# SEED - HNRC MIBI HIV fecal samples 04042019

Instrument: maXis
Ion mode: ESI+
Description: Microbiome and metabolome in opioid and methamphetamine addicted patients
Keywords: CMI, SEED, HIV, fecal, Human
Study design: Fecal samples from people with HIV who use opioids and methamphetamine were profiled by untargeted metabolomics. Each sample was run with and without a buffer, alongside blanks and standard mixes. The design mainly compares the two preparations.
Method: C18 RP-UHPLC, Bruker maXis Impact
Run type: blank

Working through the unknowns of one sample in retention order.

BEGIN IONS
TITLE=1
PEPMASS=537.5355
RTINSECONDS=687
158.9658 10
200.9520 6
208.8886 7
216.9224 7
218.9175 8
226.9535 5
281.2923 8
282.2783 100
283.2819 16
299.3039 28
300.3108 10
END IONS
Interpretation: [M+H]+ of C34H68N2O2; a weak lead is N-[2-(hexadecanoylamino)ethyl]hexadecanamide, CCCCCCCCCCCCCCCC(=O)NCCNC(=O)CCCCCCCCCCCCCCC or something close to it. Confidence 0.66.
Peaks: 281.2923 C18H37N2+; 282.2783 C18H36NO+; 299.3039 C18H39N2O+
Candidates for C34H68N2O2 [M+H]+, with the chance of each: 66% N-[2-(hexadecanoylamino)ethyl]hexadecanamide, CCCCCCCCCCCCCCCC(=O)NCCNC(=O)CCCCCCCCCCCCCCC; 34% none of these

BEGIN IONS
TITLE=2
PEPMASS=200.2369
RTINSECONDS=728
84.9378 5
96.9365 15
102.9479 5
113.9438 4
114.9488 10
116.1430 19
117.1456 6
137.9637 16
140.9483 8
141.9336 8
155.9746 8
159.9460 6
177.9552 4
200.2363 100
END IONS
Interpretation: Best ion formula, uncertain: C13H30N+.

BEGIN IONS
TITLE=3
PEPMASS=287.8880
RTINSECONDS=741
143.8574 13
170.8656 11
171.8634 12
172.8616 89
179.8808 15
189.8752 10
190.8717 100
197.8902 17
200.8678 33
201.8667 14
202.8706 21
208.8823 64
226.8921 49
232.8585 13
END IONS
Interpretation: Reads as inorganic or metal-containing ion. Confidence 0.80.

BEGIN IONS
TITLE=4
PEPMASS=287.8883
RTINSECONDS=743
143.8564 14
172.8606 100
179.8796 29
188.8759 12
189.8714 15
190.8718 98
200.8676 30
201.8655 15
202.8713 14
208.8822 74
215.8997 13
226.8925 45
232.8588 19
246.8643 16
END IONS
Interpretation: Reads as inorganic or metal-containing ion. Confidence 0.80.

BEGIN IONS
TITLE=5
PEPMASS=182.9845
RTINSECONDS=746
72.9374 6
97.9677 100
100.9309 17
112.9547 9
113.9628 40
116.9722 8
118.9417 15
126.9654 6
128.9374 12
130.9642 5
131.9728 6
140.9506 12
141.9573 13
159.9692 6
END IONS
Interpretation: Reads as inorganic or metal-containing ion. Confidence 0.80.
